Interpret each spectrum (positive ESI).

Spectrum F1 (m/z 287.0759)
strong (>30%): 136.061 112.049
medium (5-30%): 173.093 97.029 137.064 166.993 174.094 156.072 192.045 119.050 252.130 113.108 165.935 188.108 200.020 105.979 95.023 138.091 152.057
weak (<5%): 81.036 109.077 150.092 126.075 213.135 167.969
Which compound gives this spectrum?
By mass alone: 97.029 C5H5O2+. No confident formula. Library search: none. Retention time: 1.7 min.

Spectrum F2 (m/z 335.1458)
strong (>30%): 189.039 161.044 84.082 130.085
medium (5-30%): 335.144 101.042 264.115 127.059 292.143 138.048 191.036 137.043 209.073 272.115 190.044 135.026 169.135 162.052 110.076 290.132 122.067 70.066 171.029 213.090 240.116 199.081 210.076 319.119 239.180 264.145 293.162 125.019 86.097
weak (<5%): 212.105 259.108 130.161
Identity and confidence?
[M+H]+ of C14H26N2O3S2; best candidate, uncertain: Lipoyllysine, NC(CCCCNC(=O)CCCCC1CCSS1)C(=O)O. A better scan would help confirm this. Confidence 0.64. Retention time: 3.2 min.
Peak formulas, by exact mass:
m/z 70.066 C4H8N+
m/z 86.097 C5H12N+
m/z 101.042 C5H9S+
m/z 125.019 C2H9N2S2+
m/z 130.085 C6H12NO2+
m/z 135.026 C8H7S+
m/z 161.044 C7H13S2+
m/z 171.029 C8H11S2+
m/z 189.039 C8H13OS2+
m/z 264.145 C12H26NOS2+ loss of C2HNO2
m/z 272.115 C13H22NOS2+ loss of CH5NO2
m/z 335.144 precursor
Ranked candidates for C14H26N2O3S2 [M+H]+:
0.64 Lipoyllysine, NC(CCCCNC(=O)CCCCC1CCSS1)C(=O)O
0.36 not listed

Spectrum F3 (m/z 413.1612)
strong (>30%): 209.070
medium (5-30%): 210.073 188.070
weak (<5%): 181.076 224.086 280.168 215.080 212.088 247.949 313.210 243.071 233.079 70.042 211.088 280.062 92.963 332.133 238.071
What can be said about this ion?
Tentative formulas, best first: C21H25N4O3S+, score 0.14. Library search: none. Retention time: 3.6 min.

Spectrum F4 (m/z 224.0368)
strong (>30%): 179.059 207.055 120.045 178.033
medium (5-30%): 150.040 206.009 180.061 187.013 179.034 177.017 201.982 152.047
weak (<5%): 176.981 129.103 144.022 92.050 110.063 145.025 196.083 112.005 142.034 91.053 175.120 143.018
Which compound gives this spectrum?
Composition C10H10NO3S+; not identified further. A better scan would help confirm this. Retention time: 4.1 min.

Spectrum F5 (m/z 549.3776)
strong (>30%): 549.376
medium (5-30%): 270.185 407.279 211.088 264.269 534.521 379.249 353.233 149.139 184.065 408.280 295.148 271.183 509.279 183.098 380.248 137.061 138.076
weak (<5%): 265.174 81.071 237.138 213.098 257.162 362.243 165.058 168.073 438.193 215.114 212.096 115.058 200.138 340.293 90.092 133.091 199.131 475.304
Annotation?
By mass alone: 149.139 C5H17N4O+, 81.071 C6H9+. No confident formula. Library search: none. Retention time: 9.6 min.

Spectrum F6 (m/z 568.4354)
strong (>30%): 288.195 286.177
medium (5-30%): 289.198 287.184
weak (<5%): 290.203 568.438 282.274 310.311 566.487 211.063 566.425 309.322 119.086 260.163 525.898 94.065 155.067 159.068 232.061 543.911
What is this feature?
Tentative formulas, best first: C29H62NO9+, score 0.09. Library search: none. Retention time: 10.3 min.

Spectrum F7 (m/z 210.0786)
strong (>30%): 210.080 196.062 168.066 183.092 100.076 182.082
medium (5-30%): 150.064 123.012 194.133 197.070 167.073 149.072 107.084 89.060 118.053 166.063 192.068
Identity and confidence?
Ion formula probably C7H16NO4S+. The call may need more than this one scan. Retention time: 11.0 min.

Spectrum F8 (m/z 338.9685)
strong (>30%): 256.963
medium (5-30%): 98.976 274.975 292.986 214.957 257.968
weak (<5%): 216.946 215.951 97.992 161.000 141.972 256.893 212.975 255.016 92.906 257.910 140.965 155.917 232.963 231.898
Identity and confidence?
Likely inorganic or metal-containing ion. Confidence 0.80. Retention time: 13.8 min.

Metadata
Organism: Pseudomonas aeruginosa
Mass spectrometer: impact
Time: 72 h
Setting: static 24-well plate, 37 C
Medium: SCFM3 artificial sputum medium
Porcine gastric mucin % w/v: 0.5
Strain: PAO1
Data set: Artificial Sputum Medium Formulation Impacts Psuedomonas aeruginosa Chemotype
Keywords: artificial sputum medium, ASM, Biofilm
Accession: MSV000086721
